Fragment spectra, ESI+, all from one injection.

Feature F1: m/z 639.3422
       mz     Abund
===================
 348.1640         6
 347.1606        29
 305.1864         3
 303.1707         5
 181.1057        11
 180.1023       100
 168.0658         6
Likely formula C34H46N4O8 ([M+H]+, ion C34H47N4O8+). Likely class: Tetrapyrroles and derivatives. Estimated probability 0.77.
Fragment ions: m/z 168.0658 C8H10NO3+ | m/z 180.1023 C10H14NO2+ | m/z 303.1707 C17H23N2O3+ | m/z 347.1606 C18H23N2O5+

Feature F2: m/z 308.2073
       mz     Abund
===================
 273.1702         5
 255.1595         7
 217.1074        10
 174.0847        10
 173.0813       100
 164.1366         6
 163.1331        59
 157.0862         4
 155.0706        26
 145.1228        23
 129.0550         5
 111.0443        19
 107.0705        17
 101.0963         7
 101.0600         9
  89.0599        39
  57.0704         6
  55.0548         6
Ion formula C14H30NO6+; adduct and structure open. Estimated probability 1.00.
Fragment ions: m/z 55.0548 C4H7+ | m/z 57.0704 C4H9+ | m/z 89.0599 C4H9O2+ | m/z 101.0600 C5H9O2+ | m/z 101.0963 C6H13O+ | m/z 107.0705 C4H11O3+ | m/z 111.0443 C6H7O2+ (C8H23NO4 lost) | m/z 129.0550 C6H9O3+ (C8H21NO3 lost) | m/z 145.1228 C8H17O2+ (C6H13NO4 lost) | m/z 155.0706 C8H11O3+ (C6H19NO3 lost) | m/z 157.0862 C8H13O3+ (C6H17NO3 lost) | m/z 163.1331 C8H19O3+ (C6H11NO3 lost) | m/z 255.1595 C14H23O4+ (2 H2O + NH3 lost) | m/z 273.1702 C14H25O5+ (H2O + NH3 lost)

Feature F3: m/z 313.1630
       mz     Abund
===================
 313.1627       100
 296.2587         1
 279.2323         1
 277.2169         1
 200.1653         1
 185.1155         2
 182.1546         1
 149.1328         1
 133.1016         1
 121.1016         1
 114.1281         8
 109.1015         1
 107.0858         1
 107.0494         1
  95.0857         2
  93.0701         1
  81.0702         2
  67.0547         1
Tentative composition C14H26NaO6+.

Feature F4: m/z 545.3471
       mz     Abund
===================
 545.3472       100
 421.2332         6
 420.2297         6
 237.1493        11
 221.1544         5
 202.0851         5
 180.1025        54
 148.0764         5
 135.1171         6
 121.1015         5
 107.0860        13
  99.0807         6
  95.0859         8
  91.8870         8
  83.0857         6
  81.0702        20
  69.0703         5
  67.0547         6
Fragments with one fitting formula: 135.1171 C10H15+, 121.1015 C9H13+, 107.0860 C8H11+, 99.0807 C6H11O+, 95.0859 C7H11+, 83.0857 C6H11+, 81.0702 C6H9+, 69.0703 C5H9+, 67.0547 C5H7+.

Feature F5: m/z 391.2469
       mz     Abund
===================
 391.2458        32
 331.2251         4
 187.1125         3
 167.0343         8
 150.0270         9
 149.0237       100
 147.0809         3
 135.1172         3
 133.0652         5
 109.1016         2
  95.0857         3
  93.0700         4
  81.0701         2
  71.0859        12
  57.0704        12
Fragments with one fitting formula: 71.0859 C5H11+, 57.0704 C4H9+. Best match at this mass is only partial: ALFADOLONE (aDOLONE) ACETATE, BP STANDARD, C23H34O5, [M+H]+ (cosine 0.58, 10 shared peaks).

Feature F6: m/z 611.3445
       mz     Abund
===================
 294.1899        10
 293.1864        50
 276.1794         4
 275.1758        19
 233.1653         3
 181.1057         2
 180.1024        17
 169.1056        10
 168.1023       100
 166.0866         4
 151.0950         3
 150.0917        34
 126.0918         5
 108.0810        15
Tentative composition C33H47N4O7+. Estimated probability 0.85.
Fragment ions: m/z 108.0810 C7H10N+ | m/z 126.0918 C7H12NO+ | m/z 150.0917 C9H12NO+ | m/z 168.1023 C9H14NO2+ | m/z 180.1024 C10H14NO2+ | m/z 275.1758 C16H23N2O2+ | m/z 293.1864 C16H25N2O3+

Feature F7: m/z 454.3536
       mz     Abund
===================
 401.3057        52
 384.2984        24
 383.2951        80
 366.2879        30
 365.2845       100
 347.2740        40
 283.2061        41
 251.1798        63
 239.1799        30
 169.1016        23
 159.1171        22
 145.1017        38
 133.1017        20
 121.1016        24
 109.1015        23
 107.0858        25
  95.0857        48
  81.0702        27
Likely formula C26H44O5 ([M+NH4]+, ion C26H48NO5+). Estimated probability 0.90.
Fragment ions: m/z 81.0702 C6H9+ | m/z 95.0857 C7H11+ | m/z 107.0858 C8H11+ | m/z 109.1015 C8H13+ | m/z 121.1016 C9H13+ | m/z 133.1017 C10H13+ | m/z 145.1017 C11H13+ | m/z 159.1171 C12H15+ | m/z 169.1016 C13H13+ | m/z 239.1799 C18H23+ | m/z 365.2845 C26H37O+ (H11NO4 lost) | m/z 383.2951 C26H39O2+ (H9NO3 lost) | m/z 401.3057 C26H41O3+ (2 H2O + NH3 lost)

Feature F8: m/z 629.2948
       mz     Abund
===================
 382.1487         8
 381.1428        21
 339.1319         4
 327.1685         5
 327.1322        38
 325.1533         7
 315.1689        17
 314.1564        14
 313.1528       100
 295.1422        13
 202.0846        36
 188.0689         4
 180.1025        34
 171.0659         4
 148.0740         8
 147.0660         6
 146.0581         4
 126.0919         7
Likely formula C33H42N4O7 ([M+Na]+, ion C33H42N4NaO7+). Estimated probability 0.87.
Fragment ions: m/z 126.0919 C7H12NO+ | m/z 148.0740 C7H11NNaO+ | m/z 171.0659 C8H11O4+ | m/z 180.1025 C10H14NO2+ | m/z 188.0689 C9H11NNaO2+ | m/z 202.0846 C10H13NNaO2+ | m/z 295.1422 C16H20N2NaO2+ | m/z 313.1528 C16H22N2NaO3+ | m/z 315.1689 C16H24N2NaO3+ | m/z 325.1533 C17H22N2NaO3+ | m/z 327.1322 C16H20N2NaO4+ | m/z 327.1685 C17H24N2NaO3+

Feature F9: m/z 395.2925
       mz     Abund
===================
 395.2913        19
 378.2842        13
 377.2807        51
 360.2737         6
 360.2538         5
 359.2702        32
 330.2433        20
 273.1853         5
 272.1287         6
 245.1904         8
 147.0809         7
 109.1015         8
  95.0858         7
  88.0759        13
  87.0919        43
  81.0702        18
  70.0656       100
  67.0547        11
Likely formula C22H38N2O4 ([M+H]+, ion C22H39N2O4+). Estimated probability 0.83.
Fragment ions: m/z 67.0547 C5H7+ | m/z 70.0656 C4H8N+ | m/z 81.0702 C6H9+ | m/z 87.0919 C4H11N2+ | m/z 88.0759 C4H10NO+ | m/z 95.0858 C7H11+ | m/z 109.1015 C8H13+ | m/z 147.0809 C10H11O+ | m/z 245.1904 C17H25O+ (C5H14N2O3 lost) | m/z 330.2433 C21H32NO2+ (CH7NO2 lost) | m/z 359.2702 C22H35N2O2+ (2 H2O lost) | m/z 360.2538 C22H34NO3+ (H2O + NH3 lost) | m/z 377.2807 C22H37N2O3+ (H2O lost) | m/z 395.2913 C22H39N2O4+ (precursor)

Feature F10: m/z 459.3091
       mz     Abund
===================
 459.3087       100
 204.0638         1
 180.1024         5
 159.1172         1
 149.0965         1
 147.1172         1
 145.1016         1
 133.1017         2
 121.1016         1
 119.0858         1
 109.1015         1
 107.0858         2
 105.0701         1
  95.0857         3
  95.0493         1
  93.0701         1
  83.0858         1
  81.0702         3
Likely formula C26H44O5 ([M+Na]+, ion C26H44NaO5+). Another ion of the same compound would help confirm this. Estimated probability 0.83.
Fragment ions: m/z 81.0702 C6H9+ | m/z 83.0858 C6H11+ | m/z 93.0701 C7H9+ | m/z 95.0493 C6H7O+ | m/z 95.0857 C7H11+ | m/z 105.0701 C8H9+ | m/z 107.0858 C8H11+ | m/z 109.1015 C8H13+ | m/z 119.0858 C9H11+ | m/z 121.1016 C9H13+ | m/z 133.1017 C10H13+ | m/z 145.1016 C11H13+ | m/z 147.1172 C11H15+ | m/z 149.0965 C10H13O+ | m/z 159.1172 C12H15+ | m/z 459.3087 C26H44NaO5+ (precursor)

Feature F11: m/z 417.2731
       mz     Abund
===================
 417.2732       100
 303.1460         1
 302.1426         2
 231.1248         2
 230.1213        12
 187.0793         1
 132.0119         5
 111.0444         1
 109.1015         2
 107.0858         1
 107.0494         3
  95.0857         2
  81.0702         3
Ion formula C22H38N2NaO4+; adduct and structure open. Another ion of the same compound would help confirm this.

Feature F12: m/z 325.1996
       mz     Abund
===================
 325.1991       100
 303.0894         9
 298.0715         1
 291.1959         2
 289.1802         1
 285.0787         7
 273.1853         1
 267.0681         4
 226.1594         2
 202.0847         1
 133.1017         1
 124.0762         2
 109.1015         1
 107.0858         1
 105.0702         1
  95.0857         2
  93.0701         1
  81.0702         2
Tentative composition C16H30NaO5+.

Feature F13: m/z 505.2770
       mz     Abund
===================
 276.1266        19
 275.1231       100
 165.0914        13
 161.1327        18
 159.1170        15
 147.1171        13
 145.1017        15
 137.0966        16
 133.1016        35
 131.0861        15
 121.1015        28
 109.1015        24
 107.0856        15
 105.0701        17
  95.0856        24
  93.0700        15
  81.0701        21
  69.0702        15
Fragments with one fitting formula: 161.1327 C12H17+, 159.1170 C12H15+, 147.1171 C11H15+, 145.1017 C11H13+, 137.0966 C9H13O+, 133.1016 C10H13+, 131.0861 C10H11+, 121.1015 C9H13+, 109.1015 C8H13+, 107.0856 C8H11+, 105.0701 C8H9+, 95.0856 C7H11+, 93.0700 C7H9+, 81.0701 C6H9+, 69.0702 C5H9+.

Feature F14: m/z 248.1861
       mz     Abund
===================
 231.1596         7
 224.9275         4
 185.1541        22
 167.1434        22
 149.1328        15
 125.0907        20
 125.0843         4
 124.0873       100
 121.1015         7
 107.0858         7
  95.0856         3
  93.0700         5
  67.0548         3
Likely formula C12H22O4 ([M+NH4]+, ion C12H26NO4+).

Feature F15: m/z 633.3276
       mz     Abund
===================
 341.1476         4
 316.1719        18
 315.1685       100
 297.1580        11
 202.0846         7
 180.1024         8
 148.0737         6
Likely formula C33H46N4O7 ([M+Na]+, ion C33H46N4NaO7+). Another ion of the same compound would help confirm this. Estimated probability 0.79.
Fragment ions: m/z 148.0737 C7H11NNaO+ | m/z 180.1024 C10H14NO2+ | m/z 202.0846 C10H13NNaO2+ | m/z 297.1580 C16H22N2NaO2+ | m/z 315.1685 C16H24N2NaO3+

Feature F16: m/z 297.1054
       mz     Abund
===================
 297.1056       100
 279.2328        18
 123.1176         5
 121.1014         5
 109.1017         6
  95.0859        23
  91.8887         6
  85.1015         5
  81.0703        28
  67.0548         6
Fragments with one fitting formula: 95.0859 C7H11+, 85.1015 C6H13+, 81.0703 C6H9+, 67.0548 C5H7+.

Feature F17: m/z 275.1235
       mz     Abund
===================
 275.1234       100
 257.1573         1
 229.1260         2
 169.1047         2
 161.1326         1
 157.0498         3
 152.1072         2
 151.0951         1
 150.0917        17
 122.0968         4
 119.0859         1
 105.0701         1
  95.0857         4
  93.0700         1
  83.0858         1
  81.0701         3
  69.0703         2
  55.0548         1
Fragments with one fitting formula: 157.0498 C7H9O4+, 150.0917 C9H12NO+, 122.0968 C8H12N+, 119.0859 C9H11+, 83.0858 C6H11+, 81.0701 C6H9+, 69.0703 C5H9+. Formula candidates: C11H19N2O6+ (score 0.12, explains 79%).

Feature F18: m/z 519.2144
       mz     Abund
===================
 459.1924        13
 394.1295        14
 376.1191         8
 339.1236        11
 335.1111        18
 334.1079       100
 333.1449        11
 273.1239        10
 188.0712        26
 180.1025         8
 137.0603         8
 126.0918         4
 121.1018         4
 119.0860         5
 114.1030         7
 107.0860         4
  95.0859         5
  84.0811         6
Fragments with one fitting formula: 137.0603 C8H9O2+, 114.1030 C5H12N3+, 84.0811 C5H10N+.

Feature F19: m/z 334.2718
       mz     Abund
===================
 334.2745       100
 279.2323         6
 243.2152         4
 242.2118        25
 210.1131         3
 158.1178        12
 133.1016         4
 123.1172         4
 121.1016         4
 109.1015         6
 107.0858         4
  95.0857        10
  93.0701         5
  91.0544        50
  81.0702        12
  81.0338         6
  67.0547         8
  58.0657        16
Fragments with one fitting formula: 158.1178 C8H16NO2+, 133.1016 C10H13+, 123.1172 C9H15+, 121.1016 C9H13+, 109.1015 C8H13+, 107.0858 C8H11+, 95.0857 C7H11+, 93.0701 C7H9+, 91.0544 C7H7+, 81.0702 C6H9+, 81.0338 C5H5O+, 67.0547 C5H7+, 58.0657 C3H8N+.

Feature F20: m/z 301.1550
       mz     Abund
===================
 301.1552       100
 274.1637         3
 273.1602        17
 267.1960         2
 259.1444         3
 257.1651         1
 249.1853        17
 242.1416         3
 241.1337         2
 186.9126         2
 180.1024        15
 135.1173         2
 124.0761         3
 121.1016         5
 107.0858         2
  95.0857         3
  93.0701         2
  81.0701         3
Tentative composition C17H21N2O3+. May be an in-source fragment. Estimated probability 0.54.
Fragment ions: m/z 81.0701 C6H9+ | m/z 93.0701 C7H9+ | m/z 95.0857 C7H11+ | m/z 107.0858 C8H11+ (C9H10N2O3 lost) | m/z 121.1016 C9H13+ (C8H8N2O3 lost) | m/z 124.0761 C7H10NO+ (C10H11NO2 lost) | m/z 135.1173 C10H15+ (C7H6N2O3 lost) | m/z 180.1024 C10H14NO2+ (C7H7NO lost) | m/z 241.1337 C15H17N2O+ (C2H4O2 lost) | m/z 242.1416 C15H18N2O+• | m/z 257.1651 C16H21N2O+ (CO2 lost) | m/z 259.1444 C15H19N2O2+ (C2H2O lost) | m/z 273.1602 C16H21N2O2+ (CO lost) | m/z 301.1552 C17H21N2O3+ (precursor)

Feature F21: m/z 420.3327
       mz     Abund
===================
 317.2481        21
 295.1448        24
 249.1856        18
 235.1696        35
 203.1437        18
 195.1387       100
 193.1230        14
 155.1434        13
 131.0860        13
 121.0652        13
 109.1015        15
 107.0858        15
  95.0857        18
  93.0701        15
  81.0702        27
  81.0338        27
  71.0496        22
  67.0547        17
Likely formula C22H42O6 ([M+NH4]+, ion C22H46NO6+). Another ion of the same compound would help confirm this. Estimated probability 0.72.
Fragment ions: m/z 67.0547 C5H7+ | m/z 71.0496 C4H7O+ | m/z 81.0338 C5H5O+ | m/z 81.0702 C6H9+ | m/z 93.0701 C7H9+ | m/z 95.0857 C7H11+ | m/z 107.0858 C8H11+ | m/z 109.1015 C8H13+ | m/z 121.0652 C8H9O+ | m/z 131.0860 C10H11+ | m/z 155.1434 C10H19O+ | m/z 193.1230 C12H17O2+ | m/z 195.1387 C12H19O2+ | m/z 203.1437 C14H19O+ | m/z 317.2481 C21H33O2+ (CH13NO4 lost)

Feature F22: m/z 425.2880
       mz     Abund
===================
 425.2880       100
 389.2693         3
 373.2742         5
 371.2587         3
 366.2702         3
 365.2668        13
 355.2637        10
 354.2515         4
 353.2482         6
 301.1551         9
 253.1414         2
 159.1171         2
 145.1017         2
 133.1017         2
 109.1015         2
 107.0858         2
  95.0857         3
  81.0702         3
Likely formula C22H42O6 ([M+Na]+, ion C22H42NaO6+).

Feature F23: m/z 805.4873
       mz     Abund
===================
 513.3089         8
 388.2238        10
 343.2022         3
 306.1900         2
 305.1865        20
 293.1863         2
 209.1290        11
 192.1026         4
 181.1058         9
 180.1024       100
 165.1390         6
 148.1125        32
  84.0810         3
Fragments with one fitting formula: 165.1390 C10H17N2+, 148.1125 C10H14N+.

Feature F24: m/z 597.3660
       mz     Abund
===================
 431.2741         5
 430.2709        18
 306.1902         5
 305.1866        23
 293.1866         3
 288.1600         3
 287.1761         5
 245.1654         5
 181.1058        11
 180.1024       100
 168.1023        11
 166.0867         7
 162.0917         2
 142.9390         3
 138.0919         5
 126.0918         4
Tentatively Stercobilinogen, CCC1C(=O)NC(Cc2[nH]c(Cc3[nH]c(CC4NC(=O)C(C)C4CC)c(C)c3CCC(=O)O)c(CCC(=O)O)c2C)C1C (C33H48N4O6, [M+H]+). Likely class: Tetrapyrroles and derivatives. Estimated probability 0.60.
Fragment ions: m/z 126.0918 C7H12NO+ | m/z 138.0919 C8H12NO+ | m/z 166.0867 C9H12NO2+ | m/z 168.1023 C9H14NO2+ | m/z 180.1024 C10H14NO2+ | m/z 245.1654 C15H21N2O+ | m/z 287.1761 C17H23N2O2+ | m/z 305.1866 C17H25N2O3+ | m/z 430.2709 C24H36N3O4+ (C9H13NO2 lost)
Structure candidates for C33H48N4O6 [M+H]+, most likely first: Stercobilinogen, CCC1C(=O)NC(Cc2[nH]c(Cc3[nH]c(CC4NC(=O)C(C)C4CC)c(C)c3CCC(=O)O)c(CCC(=O)O)c2C)C1C (0.60) | other (0.40)

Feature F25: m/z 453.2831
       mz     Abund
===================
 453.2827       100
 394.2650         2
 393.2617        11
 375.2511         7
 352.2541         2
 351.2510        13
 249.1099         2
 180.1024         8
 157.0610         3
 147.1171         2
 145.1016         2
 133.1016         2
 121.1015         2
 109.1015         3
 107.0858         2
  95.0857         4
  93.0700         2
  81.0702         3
Likely formula C23H42O7 ([M+Na]+, ion C23H42NaO7+). Estimated probability 0.78.
Fragment ions: m/z 81.0702 C6H9+ | m/z 93.0700 C7H9+ | m/z 95.0857 C7H11+ | m/z 107.0858 C8H11+ | m/z 109.1015 C8H13+ | m/z 121.1015 C9H13+ | m/z 133.1016 C10H13+ | m/z 145.1016 C11H13+ | m/z 147.1171 C11H15+ | m/z 249.1099 C12H18NaO4+ | m/z 351.2510 C19H36NaO4+ (C4H6O3 lost) | m/z 375.2511 C21H36NaO4+ (C2H6O3 lost) | m/z 393.2617 C21H38NaO5+ (C2H4O2 lost) | m/z 453.2827 C23H42NaO7+ (precursor)
